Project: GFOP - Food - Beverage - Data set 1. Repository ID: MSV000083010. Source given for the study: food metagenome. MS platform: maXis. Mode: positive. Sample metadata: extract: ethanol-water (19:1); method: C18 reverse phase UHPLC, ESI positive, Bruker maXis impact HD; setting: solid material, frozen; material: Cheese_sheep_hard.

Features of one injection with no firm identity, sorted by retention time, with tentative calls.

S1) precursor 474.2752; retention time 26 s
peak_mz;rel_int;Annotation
70.066;31;
84.080;47;C5H10N+
104.054;65;C4H10NS+
129.103;145;
130.085;60;C6H12NO2+
147.112;243;C6H15N2O2+
148.115;30;
158.100;137;C8H16NS+
203.122;358;
204.121;44;
209.128;28;
226.153;76;C11H20N3O2+
227.157;39;
231.111;47;
244.165;999;C11H22N3O3+
245.170;125;
259.102;61;
343.230;29;
474.278;104;precursor
ID: Best ion formula, uncertain: C21H40N5O5S+.

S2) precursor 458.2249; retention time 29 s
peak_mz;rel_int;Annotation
70.065;46;C4H8N+
86.096;64;C5H12N+
116.070;21;
129.103;88;C6H13N2O+
130.086;39;
133.062;36;
147.113;243;C6H15N2O2+
156.104;21;
183.118;26;
185.163;131;
201.126;46;
209.129;26;
213.087;62;C9H13N2O4+
213.158;47;
226.155;98;C11H20N3O2+
230.114;283;C9H16N3O4+
231.118;56;
244.165;999;C11H22N3O3+
245.167;113;
343.237;40;
456.319;141;
ID: C19H32N5O8+; most likely C19H31N5O8 as [M+H]+. No structure assigned. A better scan would help confirm this.
Possible structures for C19H31N5O8 [M+H]+ (probability): 17% CC(C)C(NC(=O)C(N)CCC(=O)O)C(=O)N1CCCC1C(=O)NC(CC(N)=O)C(=O)O (in silico); 83% something else

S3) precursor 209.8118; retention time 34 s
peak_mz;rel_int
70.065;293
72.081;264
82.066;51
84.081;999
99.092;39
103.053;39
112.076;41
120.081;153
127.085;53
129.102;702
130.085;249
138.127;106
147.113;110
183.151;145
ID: Formula: undetermined. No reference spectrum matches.

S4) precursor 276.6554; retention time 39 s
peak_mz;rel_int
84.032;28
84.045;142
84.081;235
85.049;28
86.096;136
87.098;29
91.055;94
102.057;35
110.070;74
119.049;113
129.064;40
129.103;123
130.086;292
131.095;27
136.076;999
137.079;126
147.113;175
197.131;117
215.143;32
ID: Formula: undetermined. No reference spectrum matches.

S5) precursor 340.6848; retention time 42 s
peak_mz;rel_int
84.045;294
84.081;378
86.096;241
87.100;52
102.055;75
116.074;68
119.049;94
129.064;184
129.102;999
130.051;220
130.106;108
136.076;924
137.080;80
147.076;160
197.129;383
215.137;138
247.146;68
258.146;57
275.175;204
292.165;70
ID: Fragments with one fitting formula: 136.076 C8H10NO+, 102.055 C4H8NO2+, 86.096 C5H12N+, 84.081 C5H10N+, 84.045 C4H6NO+. Possible markers: 136.076 (tyrosine immonium), 86.096 (leucine or isoleucine immonium), 84.081 (lysine or pipecolate immonium). Formula: undetermined. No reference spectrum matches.

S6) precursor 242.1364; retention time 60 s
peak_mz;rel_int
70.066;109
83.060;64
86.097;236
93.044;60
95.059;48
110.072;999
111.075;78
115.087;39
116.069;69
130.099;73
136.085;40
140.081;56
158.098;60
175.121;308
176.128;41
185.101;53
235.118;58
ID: Fragments with one fitting formula: 93.044 C5H5N2+, 86.097 C5H12N+, 83.060 C4H7N2+, 70.066 C4H8N+. Possible markers: 86.097 (leucine or isoleucine immonium). Formula: undetermined. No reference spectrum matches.

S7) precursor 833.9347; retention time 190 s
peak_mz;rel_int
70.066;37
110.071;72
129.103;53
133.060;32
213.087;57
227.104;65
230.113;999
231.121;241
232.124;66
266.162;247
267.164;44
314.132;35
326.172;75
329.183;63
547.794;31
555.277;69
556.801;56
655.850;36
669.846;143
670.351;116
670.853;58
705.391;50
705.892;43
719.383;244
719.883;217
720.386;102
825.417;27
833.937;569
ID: Fragments with one fitting formula: 129.103 C6H13N2O+, 110.071 C5H8N3+. Formula: undetermined. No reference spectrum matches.

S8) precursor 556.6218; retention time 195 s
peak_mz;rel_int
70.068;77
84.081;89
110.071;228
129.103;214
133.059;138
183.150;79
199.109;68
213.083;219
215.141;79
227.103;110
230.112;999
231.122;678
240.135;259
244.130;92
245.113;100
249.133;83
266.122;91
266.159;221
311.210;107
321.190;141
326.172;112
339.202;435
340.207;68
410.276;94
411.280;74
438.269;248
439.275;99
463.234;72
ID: Fragments with one fitting formula: 129.103 C6H13N2O+, 84.081 C5H10N+. Formula: undetermined. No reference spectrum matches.

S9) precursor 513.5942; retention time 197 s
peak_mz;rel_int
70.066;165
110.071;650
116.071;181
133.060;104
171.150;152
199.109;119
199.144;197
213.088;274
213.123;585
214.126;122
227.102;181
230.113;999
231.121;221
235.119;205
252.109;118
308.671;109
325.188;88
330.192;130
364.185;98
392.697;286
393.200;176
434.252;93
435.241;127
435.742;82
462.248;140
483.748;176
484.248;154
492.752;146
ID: Fragments with one fitting formula: 171.150 C9H19N2O+, 116.071 C5H10NO2+, 70.066 C4H8N+. Possible markers: 70.066 (proline immonium). Formula: undetermined. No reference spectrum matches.

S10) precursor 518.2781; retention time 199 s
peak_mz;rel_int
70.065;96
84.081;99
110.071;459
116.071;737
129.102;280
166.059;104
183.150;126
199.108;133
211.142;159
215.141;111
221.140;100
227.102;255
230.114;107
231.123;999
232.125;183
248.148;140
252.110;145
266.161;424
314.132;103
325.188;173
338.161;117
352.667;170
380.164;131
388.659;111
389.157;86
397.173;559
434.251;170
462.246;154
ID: Fragments with one fitting formula: 116.071 C5H10NO2+, 110.071 C5H8N3+, 84.081 C5H10N+, 70.065 C4H8N+. Possible markers: 110.071 (histidine immonium). Formula: undetermined. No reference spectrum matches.

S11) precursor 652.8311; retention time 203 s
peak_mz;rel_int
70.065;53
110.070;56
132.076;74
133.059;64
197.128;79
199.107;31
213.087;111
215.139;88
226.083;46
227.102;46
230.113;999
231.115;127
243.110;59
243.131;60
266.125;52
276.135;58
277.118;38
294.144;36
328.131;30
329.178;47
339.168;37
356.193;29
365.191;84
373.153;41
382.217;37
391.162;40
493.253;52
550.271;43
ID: Fragments with one fitting formula: 110.070 C5H8N3+, 70.065 C4H8N+. Formula: undetermined. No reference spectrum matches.

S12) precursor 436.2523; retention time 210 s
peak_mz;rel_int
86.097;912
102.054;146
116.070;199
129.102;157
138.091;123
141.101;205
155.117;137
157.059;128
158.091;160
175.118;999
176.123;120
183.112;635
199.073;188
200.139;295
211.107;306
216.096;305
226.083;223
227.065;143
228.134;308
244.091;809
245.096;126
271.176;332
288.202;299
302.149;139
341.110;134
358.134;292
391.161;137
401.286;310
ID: Fragments with one fitting formula: 116.070 C5H10NO2+, 102.054 C4H8NO2+, 86.097 C5H12N+. Possible markers: 86.097 (leucine or isoleucine immonium). Formula: undetermined. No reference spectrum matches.

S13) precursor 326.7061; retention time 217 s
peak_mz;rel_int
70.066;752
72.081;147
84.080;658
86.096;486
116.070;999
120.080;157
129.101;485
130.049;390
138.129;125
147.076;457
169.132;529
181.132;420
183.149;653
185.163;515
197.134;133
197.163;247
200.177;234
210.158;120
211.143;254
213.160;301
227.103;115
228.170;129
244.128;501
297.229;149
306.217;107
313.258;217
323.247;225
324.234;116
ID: Fragments with one fitting formula: 116.070 C5H10NO2+, 86.096 C5H12N+, 84.080 C5H10N+, 72.081 C4H10N+, 70.066 C4H8N+. Possible markers: 86.096 (leucine or isoleucine immonium), 84.080 (lysine or pipecolate immonium), 70.066 (proline immonium). Formula: undetermined. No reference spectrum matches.

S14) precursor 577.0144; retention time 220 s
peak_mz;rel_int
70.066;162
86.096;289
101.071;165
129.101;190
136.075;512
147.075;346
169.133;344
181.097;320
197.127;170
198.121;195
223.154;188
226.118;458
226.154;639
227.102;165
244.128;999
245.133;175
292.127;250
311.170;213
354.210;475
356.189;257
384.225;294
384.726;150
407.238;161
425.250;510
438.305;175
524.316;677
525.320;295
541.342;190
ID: Fragments with one fitting formula: 101.071 C4H9N2O+, 86.096 C5H12N+, 70.066 C4H8N+. Possible markers: 86.096 (leucine or isoleucine immonium), 70.066 (proline immonium). Formula: undetermined. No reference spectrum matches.

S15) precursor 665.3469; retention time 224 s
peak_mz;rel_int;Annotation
86.097;88;C5H12N+
102.055;97;C4H8NO2+
129.065;122;C5H9N2O2+
132.101;111;C6H14NO2+
136.075;767;C8H10NO+
147.075;122;C5H11N2O3+
197.128;112;C10H17N2O2+
212.102;85;C9H14N3O3+
240.096;441;
241.094;69;C9H13N4O4+
242.149;415;C11H20N3O3+
243.133;559;C11H19N2O4+
244.136;95;
249.159;999;C14H21N2O2+
250.162;164;
258.107;288;
260.159;338;
277.153;634;C15H21N2O3+
278.157;104;
354.164;187;C16H24N3O6+
371.191;267;
372.176;190;C16H26N3O7+
389.201;201;
406.195;292;
407.196;88;
423.222;93;
534.253;165;C25H36N5O8+
665.346;227;precursor
ID: C31H49N6O10+; most likely C31H48N6O10 as [M+H]+. No structure assigned.
